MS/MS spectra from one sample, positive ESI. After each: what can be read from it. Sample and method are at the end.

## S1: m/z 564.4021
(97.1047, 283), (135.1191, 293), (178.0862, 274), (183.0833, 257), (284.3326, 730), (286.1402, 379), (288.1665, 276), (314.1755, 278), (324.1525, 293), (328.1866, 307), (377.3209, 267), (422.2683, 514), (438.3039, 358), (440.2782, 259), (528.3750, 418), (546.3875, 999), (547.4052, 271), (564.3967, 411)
No confident match or formula. Retention 411 s.

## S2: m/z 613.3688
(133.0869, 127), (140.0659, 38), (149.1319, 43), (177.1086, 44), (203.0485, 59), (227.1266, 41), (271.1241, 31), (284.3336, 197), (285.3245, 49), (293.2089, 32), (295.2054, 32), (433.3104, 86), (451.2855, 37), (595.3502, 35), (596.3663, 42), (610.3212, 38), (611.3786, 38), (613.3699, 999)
By mass alone: 149.1319 C11H17+, 133.0869 C6H13O3+. Retention 417 s.

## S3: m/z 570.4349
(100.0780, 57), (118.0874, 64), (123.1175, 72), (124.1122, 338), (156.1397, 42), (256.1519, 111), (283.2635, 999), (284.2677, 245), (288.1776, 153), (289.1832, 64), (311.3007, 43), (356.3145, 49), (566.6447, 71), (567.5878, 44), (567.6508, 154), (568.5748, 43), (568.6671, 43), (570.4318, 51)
By mass alone: 124.1122 C8H14N+, 123.1175 C9H15+, 118.0874 C5H12NO2+. Retention 553 s.

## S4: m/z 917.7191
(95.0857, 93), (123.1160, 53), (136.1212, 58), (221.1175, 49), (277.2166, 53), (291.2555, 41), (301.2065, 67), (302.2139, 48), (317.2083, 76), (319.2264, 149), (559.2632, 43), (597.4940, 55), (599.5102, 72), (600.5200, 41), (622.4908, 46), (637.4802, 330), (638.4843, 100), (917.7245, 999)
By mass alone: 95.0857 C7H11+. Retention 652 s.

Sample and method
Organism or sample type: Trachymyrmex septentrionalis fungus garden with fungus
Mass spectrometer: maXis
Sample metadata: strain: JKS1884; material: fungus garden; method: C18 reverse phase, ESI positive, maXis Q-TOF; extract: dichloromethane-methanol 2:1
Project: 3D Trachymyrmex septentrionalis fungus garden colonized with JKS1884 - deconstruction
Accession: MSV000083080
